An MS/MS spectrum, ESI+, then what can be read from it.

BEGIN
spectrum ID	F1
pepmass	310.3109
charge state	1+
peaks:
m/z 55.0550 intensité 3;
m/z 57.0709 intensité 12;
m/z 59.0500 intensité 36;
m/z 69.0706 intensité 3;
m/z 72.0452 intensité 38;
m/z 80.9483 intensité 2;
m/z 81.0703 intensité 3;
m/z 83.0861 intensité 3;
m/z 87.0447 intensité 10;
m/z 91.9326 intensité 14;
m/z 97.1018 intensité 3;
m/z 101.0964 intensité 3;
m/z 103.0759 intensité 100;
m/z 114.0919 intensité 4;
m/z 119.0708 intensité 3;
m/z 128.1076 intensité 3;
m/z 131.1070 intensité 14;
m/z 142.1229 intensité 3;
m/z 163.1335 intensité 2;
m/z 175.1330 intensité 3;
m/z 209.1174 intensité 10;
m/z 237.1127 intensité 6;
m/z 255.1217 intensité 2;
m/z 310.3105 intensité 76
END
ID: Best ion formula, uncertain: C20H40NO+. Retention 6.4 min.

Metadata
Species: Homo sapiens
MS platform: Q-Exactive
Preparation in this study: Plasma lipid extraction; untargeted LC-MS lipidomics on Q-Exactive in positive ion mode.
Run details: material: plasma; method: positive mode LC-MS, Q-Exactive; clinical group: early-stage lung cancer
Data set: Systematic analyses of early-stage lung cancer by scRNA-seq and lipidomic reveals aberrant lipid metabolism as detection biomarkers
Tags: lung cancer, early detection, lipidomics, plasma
